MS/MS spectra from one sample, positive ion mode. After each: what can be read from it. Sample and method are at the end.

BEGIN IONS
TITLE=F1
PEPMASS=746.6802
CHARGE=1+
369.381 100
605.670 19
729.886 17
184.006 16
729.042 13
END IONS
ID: Best ion formula, uncertain: C51H88NO2+. A better scan would help confirm this. Much of the strong signal is not assigned to this ion. Eluted at 73.6 min.

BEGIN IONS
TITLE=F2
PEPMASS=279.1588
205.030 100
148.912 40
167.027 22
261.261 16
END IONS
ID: The ion is C16H23O4+. A better scan would help confirm this. Much of the strong signal is not assigned to this ion. Eluted at 74.6 min.

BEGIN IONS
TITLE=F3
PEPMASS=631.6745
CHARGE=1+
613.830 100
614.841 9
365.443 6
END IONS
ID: The ion is C44H87O+. A better scan would help confirm this. Much of the strong signal is not assigned to this ion. Eluted at 73.7 min.

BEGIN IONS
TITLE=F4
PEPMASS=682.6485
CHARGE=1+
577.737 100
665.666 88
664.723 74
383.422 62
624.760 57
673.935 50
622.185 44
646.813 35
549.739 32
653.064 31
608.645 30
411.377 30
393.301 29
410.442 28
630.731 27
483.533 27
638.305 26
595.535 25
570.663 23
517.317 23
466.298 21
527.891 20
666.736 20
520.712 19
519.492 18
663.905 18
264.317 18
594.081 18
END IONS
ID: Best ion formula, uncertain: C46H84NO2+. A better scan would help confirm this. Eluted at 73.8 min.

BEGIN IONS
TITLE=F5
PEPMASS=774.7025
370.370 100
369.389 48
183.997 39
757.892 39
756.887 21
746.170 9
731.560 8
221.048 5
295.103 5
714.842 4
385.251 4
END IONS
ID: Best ion formula, uncertain: C53H90NO2+. What was isolated is the M+2 isotope of that ion. Eluted at 73.7 min.

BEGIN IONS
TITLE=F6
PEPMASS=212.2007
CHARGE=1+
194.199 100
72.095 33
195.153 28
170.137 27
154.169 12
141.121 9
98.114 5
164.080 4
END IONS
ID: Best ion formula, uncertain: C13H26NO+. Much of the strong signal is not assigned to this ion. Eluted at 74.1 min.

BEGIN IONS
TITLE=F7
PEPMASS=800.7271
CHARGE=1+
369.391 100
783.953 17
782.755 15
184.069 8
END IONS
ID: Best ion formula, uncertain: C55H94NO2+. A better scan would help confirm this. Much of the strong signal is not assigned to this ion. Eluted at 74.4 min.

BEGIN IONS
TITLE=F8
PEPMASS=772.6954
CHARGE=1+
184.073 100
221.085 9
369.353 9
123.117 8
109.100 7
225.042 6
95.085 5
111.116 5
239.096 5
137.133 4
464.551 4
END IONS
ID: Low-mass fragments fit 123.117 C9H15+, 95.085 C7H11+. Eluted at 73.6 min.

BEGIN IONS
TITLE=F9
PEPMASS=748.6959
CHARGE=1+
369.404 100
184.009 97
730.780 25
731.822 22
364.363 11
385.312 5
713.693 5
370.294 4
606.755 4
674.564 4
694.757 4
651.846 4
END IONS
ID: Best ion formula, uncertain: C51H90NO2+. A better scan would help confirm this. Much of the strong signal is not assigned to this ion. Eluted at 74.3 min.

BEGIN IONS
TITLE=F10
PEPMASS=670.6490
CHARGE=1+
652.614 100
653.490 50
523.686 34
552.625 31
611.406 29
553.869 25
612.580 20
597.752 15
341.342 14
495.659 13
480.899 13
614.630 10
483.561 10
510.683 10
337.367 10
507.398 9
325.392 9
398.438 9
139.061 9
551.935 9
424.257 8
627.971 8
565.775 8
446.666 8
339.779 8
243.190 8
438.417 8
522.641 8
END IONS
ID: Best ion formula, uncertain: C45H84NO2+. Eluted at 74.3 min.

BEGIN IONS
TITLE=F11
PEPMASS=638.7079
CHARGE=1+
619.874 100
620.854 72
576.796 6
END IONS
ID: Likely inorganic or metal-containing ion. Eluted at 73.8 min.

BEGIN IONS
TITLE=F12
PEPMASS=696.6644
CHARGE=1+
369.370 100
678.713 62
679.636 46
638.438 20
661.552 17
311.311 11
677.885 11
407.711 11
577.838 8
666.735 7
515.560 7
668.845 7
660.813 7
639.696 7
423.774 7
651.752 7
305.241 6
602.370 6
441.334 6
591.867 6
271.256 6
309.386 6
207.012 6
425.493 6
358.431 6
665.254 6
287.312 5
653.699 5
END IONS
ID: Best ion formula, uncertain: C47H86NO2+. Eluted at 74.0 min.

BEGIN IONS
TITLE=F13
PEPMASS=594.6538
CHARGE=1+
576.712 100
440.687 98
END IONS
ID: The ion is C40H84NO+. A better scan would help confirm this. Eluted at 73.9 min.

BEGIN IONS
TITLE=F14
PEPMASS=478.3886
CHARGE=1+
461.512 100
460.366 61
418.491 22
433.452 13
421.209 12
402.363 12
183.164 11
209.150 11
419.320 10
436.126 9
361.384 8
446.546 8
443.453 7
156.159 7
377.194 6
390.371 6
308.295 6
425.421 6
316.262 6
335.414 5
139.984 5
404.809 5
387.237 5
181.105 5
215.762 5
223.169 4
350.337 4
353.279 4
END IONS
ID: Best ion formula, uncertain: C29H52NO4+. Much of the strong signal is not assigned to this ion. Eluted at 74.2 min.

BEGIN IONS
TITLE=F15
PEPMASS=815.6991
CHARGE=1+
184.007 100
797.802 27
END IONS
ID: Best ion formula, uncertain: C47H96N2O6P+. Eluted at 73.7 min.

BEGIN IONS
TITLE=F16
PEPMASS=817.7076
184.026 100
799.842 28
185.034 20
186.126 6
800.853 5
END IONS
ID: Best ion formula, uncertain: C47H96N2O6P+. What was isolated is the M+2 isotope of that ion. Eluted at 74.4 min.

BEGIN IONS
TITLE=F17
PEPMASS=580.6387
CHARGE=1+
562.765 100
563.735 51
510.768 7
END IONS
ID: Likely inorganic or metal-containing ion. A better scan would help confirm this. Eluted at 74.1 min.

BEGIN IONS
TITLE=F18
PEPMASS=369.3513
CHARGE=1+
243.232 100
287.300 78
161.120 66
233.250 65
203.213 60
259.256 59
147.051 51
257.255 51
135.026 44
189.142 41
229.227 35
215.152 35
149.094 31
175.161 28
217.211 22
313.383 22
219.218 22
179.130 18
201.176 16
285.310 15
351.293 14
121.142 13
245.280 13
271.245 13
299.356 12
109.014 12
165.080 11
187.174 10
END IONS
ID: The ion is C27H45+. A better scan would help confirm this. Much of the strong signal is not assigned to this ion. Eluted at 74.5 min.

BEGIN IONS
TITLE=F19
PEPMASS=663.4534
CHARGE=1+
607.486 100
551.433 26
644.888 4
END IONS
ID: The ion is C42H64O4P+. A better scan would help confirm this. Much of the strong signal is not assigned to this ion. Eluted at 74.5 min.

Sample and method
Source: Homo sapiens
Mass spectrometer: LTQ Orbitrap Velos
Preparation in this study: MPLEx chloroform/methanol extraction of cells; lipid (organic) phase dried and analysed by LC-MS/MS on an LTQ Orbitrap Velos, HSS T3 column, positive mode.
This injection: time: 12 h; treatment: icMERS-CoV infection; material: primary lung fibroblasts; method: lipidomics LC-MS/MS, positive mode, HSS T3, LTQ Orbitrap Velos
Dataset: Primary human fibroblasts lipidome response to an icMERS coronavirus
